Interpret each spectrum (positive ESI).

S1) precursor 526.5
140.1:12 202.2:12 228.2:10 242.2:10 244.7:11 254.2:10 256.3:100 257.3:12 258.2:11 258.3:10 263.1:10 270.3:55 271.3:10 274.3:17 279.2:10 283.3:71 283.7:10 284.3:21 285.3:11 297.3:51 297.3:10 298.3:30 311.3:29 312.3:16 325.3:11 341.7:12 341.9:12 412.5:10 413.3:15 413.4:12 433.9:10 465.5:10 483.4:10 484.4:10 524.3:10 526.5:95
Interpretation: Tentative composition C33H68NO3+. (p = 0.54). It comes off at 9.0 min.

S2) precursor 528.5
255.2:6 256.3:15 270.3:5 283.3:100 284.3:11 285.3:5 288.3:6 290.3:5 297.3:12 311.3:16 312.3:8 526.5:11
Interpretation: Tentative composition C32H66NO4+. (p = 0.57). It comes off at 8.9 min.

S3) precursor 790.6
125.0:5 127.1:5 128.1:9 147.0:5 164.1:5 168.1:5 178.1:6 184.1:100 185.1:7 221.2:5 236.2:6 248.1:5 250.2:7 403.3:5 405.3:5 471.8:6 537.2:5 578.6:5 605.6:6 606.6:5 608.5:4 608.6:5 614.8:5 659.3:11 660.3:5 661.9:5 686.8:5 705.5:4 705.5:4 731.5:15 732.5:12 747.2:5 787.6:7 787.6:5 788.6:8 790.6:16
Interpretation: Tentatively the lipid PC O-38:7 (C46H80NO7P, [M+H]+). (p = 0.67). It comes off at 8.0 min.

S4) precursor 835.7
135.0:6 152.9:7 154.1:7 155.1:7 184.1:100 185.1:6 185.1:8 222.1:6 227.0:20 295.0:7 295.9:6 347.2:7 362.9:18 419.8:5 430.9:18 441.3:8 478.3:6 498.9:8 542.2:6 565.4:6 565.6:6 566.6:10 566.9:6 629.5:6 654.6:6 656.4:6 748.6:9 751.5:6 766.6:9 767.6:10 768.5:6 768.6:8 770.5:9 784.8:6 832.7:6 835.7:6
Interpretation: Tentative composition C46H96N2O8P+. (p = 0.57). It comes off at 9.2 min.

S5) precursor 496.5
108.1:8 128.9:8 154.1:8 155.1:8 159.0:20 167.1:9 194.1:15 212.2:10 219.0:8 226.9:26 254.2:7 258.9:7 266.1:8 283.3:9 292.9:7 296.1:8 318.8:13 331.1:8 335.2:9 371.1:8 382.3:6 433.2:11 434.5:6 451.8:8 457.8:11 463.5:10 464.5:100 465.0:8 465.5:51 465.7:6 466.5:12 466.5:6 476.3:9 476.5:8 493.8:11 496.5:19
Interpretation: Tentative composition C32H66NO2+. A better scan would help confirm this. It comes off at 9.0 min.

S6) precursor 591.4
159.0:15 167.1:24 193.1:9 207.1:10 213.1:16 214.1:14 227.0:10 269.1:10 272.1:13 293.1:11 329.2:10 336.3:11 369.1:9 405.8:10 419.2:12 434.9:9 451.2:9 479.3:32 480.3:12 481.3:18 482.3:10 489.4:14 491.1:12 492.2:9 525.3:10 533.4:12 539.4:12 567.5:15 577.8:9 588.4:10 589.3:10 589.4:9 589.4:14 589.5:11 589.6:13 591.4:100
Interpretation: Tentative composition C34H55O8+. A better scan would help confirm this. It comes off at 9.3 min.

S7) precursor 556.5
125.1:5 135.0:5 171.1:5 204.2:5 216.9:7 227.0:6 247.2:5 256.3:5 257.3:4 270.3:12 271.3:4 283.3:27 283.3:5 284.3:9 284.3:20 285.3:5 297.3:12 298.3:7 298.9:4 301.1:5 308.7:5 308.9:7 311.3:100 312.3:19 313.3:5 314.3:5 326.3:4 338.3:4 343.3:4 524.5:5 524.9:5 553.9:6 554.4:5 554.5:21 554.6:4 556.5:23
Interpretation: Tentative composition C34H70NO4+. (p = 0.59). It comes off at 9.6 min.

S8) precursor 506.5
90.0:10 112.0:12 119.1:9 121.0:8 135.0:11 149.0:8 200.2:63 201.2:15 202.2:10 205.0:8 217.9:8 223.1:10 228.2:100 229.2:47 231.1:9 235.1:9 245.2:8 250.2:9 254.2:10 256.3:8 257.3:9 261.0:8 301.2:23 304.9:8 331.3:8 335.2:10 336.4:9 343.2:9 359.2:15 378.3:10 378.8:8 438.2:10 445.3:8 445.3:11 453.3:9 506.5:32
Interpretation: Tentative composition C30H61NNaO3+. Another ion of the same compound would help confirm this. (p = 0.55). It comes off at 8.2 min.

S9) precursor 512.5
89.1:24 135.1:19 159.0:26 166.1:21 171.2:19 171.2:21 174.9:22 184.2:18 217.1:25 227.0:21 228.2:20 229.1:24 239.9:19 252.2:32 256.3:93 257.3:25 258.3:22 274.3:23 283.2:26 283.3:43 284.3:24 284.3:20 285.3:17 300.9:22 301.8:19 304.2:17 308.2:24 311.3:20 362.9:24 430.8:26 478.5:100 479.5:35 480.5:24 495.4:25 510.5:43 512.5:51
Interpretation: Tentative composition C32H66NO3+. A better scan would help confirm this. It comes off at 9.3 min.

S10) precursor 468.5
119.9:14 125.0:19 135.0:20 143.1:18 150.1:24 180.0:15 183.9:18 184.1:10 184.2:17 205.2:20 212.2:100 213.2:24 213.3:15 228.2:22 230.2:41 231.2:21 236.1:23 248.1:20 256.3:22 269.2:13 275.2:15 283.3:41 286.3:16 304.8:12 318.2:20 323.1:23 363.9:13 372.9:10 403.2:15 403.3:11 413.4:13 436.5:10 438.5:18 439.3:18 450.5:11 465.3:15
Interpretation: Tentative composition C30H62NO2+. A better scan would help confirm this. It comes off at 8.6 min.

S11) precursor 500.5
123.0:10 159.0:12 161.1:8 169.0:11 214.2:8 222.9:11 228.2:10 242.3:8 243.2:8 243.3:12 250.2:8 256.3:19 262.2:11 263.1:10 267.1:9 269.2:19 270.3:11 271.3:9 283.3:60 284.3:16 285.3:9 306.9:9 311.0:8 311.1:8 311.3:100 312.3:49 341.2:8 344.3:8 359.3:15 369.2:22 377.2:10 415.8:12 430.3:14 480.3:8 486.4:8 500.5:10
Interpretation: Tentative composition C30H62NO4+. (p = 0.54). It comes off at 8.4 min.

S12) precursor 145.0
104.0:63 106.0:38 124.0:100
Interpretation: Reads as inorganic or metal-containing ion. (p = 0.80). It comes off at 8.0 min.

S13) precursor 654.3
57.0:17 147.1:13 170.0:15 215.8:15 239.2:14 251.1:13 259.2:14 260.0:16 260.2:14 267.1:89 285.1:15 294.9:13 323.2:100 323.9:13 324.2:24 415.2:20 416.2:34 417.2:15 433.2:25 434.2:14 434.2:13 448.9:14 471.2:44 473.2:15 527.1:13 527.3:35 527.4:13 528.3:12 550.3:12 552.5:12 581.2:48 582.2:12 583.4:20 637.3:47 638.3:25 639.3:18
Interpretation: Tentative composition C33H54NO8P2+. This spectrum alone may not be enough to confirm it. (p = 0.55). It comes off at 7.9 min.

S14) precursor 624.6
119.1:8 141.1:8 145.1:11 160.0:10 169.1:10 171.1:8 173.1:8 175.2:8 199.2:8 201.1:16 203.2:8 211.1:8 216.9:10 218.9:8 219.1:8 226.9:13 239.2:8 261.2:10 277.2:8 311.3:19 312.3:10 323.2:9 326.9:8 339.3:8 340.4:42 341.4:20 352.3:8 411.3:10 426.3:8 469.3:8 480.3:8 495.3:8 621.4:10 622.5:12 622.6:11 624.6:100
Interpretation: Tentative composition C40H82NO3+. This spectrum alone may not be enough to confirm it. It comes off at 9.4 min.

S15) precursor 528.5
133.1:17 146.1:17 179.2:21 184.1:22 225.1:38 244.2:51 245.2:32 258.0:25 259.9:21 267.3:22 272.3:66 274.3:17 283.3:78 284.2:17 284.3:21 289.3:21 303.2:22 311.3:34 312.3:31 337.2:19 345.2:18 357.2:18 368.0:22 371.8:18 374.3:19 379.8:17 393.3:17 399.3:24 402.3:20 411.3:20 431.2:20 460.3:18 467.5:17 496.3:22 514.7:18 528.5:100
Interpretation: Tentative composition C32H66NO4+. It comes off at 8.1 min.

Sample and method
Organism listed for the study: Bryozoan and Tunicates
Mass spectrometer: maXis
Preparation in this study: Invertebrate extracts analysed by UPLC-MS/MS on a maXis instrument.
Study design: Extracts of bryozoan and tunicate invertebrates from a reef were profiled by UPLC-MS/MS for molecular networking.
Material: invertebrate extract (bryozoan or tunicate)
Method: UPLC-MS/MS, maXis
Project: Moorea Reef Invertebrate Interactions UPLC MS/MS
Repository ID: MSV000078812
